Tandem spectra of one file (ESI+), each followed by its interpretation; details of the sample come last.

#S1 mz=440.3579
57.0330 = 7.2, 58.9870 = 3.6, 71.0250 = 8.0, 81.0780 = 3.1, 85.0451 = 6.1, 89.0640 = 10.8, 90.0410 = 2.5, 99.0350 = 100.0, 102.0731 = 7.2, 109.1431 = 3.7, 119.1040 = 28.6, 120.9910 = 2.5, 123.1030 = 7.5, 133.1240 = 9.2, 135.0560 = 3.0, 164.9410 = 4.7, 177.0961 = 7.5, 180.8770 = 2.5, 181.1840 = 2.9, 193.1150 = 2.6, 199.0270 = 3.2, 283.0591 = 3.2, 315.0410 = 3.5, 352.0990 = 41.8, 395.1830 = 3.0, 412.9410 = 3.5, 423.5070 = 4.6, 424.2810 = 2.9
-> The ion is C22H50NO7+. A better scan would help confirm this. Some main peaks are unassigned, so the spectrum may be mixed. It comes off at 13.7 min.

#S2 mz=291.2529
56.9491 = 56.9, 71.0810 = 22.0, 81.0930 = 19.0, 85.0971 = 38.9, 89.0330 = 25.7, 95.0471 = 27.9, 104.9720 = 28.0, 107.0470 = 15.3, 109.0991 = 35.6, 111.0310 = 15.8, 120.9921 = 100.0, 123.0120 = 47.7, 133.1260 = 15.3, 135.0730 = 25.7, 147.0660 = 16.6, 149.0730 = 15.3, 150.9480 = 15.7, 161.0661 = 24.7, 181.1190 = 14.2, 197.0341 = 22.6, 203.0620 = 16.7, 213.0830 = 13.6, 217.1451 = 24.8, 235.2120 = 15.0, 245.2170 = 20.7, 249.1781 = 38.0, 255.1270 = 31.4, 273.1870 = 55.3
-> No annotation. It comes off at 13.7 min.

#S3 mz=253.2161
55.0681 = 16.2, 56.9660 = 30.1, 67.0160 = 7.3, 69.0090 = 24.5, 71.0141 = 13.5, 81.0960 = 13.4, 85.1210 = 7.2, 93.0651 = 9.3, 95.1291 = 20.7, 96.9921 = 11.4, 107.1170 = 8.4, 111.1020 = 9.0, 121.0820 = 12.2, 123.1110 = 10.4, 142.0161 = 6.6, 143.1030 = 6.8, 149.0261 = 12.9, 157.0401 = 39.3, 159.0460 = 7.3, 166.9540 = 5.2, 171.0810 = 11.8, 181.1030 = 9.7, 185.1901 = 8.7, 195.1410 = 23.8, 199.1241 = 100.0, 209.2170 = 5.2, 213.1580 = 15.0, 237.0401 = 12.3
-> Best ion formula, uncertain: C16H29O2+. Some main peaks are unassigned, so the spectrum may be mixed. It comes off at 13.7 min.

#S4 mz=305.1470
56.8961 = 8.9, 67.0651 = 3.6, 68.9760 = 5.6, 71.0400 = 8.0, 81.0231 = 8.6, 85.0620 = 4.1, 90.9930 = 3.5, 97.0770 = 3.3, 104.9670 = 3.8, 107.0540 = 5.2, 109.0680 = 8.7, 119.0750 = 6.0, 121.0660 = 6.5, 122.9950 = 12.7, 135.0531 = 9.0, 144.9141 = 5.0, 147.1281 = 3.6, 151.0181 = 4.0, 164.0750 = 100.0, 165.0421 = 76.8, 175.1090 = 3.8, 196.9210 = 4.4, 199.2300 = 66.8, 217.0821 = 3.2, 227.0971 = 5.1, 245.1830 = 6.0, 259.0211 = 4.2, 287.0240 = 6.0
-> Best ion formula, uncertain: C14H22N2NaO4+. Another ion of the same compound would help confirm this. It comes off at 13.7 min.

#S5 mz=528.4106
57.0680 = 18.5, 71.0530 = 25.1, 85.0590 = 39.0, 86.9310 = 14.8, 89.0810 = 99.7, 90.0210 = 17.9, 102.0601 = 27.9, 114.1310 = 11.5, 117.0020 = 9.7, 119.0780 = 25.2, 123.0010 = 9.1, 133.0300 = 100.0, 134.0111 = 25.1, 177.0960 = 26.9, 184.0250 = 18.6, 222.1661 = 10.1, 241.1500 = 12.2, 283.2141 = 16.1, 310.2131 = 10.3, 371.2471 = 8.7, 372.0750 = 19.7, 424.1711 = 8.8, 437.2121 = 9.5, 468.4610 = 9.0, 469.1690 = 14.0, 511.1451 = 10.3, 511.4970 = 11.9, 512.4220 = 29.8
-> The ion is C26H58NO9+. A better scan would help confirm this. Some main peaks are unassigned, so the spectrum may be mixed. It comes off at 13.7 min.

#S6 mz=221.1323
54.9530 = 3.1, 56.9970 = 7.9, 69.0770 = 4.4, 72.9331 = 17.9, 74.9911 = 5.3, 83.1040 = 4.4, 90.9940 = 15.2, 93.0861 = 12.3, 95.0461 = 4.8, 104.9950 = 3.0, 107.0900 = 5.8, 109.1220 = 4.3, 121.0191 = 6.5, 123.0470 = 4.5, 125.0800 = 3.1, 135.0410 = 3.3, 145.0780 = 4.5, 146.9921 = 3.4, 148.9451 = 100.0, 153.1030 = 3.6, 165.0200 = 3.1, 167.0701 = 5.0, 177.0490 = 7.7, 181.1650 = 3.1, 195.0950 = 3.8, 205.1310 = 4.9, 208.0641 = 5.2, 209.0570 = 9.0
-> Unassigned. It comes off at 13.7 min.

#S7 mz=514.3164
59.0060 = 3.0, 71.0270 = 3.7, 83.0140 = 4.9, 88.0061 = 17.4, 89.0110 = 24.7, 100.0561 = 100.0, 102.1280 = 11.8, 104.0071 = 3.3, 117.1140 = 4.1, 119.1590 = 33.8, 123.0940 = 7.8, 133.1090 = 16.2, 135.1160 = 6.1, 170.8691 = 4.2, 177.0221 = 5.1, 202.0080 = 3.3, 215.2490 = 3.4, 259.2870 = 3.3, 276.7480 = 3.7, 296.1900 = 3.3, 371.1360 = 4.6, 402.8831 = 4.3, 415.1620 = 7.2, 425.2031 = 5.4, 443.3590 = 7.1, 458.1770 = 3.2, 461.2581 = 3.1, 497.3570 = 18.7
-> No annotation. It comes off at 13.7 min.

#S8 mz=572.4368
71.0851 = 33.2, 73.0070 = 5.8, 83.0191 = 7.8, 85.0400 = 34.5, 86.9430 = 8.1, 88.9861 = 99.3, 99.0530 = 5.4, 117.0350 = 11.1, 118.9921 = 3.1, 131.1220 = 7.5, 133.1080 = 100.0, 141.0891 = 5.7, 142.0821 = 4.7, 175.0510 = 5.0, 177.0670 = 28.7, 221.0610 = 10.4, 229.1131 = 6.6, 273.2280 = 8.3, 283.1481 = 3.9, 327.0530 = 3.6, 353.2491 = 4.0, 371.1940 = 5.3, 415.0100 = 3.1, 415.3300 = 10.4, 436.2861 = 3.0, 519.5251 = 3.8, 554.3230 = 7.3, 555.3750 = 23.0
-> The ion is C28H62NO10+. A better scan would help confirm this. It comes off at 13.7 min.

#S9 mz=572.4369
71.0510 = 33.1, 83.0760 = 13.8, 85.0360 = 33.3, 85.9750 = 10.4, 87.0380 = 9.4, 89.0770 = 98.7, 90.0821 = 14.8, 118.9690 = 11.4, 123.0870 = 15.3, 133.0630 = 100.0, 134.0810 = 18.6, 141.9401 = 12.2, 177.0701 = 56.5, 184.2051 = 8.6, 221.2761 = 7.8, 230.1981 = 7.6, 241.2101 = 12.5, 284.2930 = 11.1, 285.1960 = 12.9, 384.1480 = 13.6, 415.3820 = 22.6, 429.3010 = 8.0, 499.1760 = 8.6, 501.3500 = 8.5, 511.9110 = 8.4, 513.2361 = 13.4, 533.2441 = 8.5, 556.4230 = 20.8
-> The ion is C28H62NO10+. A better scan would help confirm this. Some main peaks are unassigned, so the spectrum may be mixed. It comes off at 13.7 min.

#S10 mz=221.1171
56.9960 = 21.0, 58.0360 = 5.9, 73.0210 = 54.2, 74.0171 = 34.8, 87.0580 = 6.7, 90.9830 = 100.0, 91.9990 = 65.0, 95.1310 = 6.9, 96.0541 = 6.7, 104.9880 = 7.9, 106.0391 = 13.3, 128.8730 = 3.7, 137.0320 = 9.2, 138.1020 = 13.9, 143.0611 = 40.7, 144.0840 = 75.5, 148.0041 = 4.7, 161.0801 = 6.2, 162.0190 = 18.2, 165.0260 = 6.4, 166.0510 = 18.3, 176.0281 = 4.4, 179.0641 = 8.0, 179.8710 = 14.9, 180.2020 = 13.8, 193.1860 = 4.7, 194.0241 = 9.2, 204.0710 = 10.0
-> The ion is C13H17O3+. A better scan would help confirm this. Some main peaks are unassigned, so the spectrum may be mixed. It comes off at 13.7 min.

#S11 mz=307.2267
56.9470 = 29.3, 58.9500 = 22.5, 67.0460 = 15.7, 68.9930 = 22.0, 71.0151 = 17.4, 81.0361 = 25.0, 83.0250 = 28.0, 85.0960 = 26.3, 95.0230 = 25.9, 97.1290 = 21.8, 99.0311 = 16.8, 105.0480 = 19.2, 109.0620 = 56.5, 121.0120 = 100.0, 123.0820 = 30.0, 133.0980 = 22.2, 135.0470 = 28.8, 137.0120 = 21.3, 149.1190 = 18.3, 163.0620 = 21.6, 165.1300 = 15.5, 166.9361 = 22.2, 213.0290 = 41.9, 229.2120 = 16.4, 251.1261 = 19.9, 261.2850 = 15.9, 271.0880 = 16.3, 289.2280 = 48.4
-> Best ion formula, uncertain: C19H31O3+. It comes off at 13.7 min.

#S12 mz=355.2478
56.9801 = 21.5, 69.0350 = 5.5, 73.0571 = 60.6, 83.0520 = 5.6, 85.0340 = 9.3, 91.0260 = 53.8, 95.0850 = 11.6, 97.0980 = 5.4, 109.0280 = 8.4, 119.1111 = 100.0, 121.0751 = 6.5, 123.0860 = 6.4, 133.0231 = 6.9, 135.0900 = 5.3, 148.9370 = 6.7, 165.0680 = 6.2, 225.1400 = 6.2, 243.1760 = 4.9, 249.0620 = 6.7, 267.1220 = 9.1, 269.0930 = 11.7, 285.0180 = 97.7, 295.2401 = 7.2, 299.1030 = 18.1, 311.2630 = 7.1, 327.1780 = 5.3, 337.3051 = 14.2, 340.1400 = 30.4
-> Best ion formula, uncertain: C20H35O5+. Some main peaks are unassigned, so the spectrum may be mixed. It comes off at 13.7 min.

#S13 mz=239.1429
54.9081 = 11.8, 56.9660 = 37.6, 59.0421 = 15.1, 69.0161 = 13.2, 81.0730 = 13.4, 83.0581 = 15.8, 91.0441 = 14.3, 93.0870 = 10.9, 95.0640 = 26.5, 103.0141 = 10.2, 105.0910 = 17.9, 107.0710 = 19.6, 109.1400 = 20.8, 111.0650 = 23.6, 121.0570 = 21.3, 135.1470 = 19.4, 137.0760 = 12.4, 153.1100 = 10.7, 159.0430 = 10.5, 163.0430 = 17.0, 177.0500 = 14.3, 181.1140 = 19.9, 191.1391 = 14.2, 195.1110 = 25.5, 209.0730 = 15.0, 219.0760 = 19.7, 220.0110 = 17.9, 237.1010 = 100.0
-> Neutral losses: CH4S to 191.1391. It comes off at 13.7 min.

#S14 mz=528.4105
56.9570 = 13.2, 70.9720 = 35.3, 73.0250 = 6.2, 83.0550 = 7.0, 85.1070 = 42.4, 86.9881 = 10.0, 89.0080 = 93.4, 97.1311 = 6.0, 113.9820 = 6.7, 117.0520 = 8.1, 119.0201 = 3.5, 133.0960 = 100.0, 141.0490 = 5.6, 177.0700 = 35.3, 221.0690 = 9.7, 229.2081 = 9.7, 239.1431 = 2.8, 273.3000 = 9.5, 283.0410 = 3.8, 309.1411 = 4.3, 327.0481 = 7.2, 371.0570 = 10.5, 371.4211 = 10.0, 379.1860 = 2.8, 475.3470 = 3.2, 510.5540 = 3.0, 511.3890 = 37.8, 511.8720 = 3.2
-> The ion is C26H58NO9+. A better scan would help confirm this. Some main peaks are unassigned, so the spectrum may be mixed. It comes off at 13.7 min.

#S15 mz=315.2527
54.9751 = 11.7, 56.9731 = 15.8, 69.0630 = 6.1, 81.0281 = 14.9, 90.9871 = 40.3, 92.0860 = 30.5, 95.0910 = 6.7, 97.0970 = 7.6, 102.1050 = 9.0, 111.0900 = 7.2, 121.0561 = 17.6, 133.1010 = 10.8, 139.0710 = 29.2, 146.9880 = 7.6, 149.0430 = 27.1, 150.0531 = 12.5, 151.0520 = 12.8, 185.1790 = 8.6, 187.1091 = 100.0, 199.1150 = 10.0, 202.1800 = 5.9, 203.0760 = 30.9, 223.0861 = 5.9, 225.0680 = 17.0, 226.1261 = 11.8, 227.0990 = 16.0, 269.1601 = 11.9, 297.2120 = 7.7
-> Best ion formula, uncertain: C18H35O4+. A better scan would help confirm this. Some main peaks are unassigned, so the spectrum may be mixed. It comes off at 13.7 min.

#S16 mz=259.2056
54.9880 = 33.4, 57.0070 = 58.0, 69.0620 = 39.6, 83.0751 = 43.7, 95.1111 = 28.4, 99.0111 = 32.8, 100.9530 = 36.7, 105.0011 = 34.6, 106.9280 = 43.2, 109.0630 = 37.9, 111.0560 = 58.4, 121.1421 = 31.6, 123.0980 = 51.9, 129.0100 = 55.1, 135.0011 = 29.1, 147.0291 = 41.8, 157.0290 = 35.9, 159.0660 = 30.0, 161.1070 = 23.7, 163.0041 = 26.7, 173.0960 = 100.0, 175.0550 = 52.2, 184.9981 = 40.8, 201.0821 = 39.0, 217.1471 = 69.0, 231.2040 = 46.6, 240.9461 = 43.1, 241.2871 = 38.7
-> Best ion formula, uncertain: C18H27O+. It comes off at 13.7 min.

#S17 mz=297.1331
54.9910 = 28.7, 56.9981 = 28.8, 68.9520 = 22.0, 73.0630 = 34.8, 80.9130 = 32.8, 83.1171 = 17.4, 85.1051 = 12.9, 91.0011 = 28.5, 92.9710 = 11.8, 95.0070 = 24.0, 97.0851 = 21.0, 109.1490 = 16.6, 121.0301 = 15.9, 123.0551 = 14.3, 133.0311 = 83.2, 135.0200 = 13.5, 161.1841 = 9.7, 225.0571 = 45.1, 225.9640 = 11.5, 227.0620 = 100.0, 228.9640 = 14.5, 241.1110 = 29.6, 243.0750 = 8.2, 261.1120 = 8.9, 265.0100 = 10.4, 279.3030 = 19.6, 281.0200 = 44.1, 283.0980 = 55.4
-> Unassigned. It comes off at 13.7 min.

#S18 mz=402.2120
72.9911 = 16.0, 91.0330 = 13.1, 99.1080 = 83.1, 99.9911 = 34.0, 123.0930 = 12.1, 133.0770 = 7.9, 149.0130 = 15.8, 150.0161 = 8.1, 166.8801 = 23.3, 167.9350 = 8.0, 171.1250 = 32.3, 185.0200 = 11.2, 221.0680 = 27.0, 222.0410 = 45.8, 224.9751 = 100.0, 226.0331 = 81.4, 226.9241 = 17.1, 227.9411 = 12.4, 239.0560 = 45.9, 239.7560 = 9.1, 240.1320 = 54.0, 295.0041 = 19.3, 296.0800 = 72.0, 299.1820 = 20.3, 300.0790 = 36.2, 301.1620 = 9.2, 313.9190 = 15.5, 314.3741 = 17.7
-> Likely siloxane background ion. A better scan would help confirm this. It comes off at 13.7 min.

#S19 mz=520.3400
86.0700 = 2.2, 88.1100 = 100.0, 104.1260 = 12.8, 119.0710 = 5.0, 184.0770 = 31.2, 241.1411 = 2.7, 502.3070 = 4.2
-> Best ion formula, uncertain: C26H51NO7P+. Some main peaks are unassigned, so the spectrum may be mixed. It comes off at 13.7 min.

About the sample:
Organism: Homo sapiens
MS platform: Orbitrap Eclipse
Preparation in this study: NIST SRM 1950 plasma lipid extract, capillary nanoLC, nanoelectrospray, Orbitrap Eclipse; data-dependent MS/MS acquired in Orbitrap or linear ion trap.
Run details: method: MS/MS in quadrupole linear ion trap; material: plasma (NIST SRM 1950 reference material)
Title: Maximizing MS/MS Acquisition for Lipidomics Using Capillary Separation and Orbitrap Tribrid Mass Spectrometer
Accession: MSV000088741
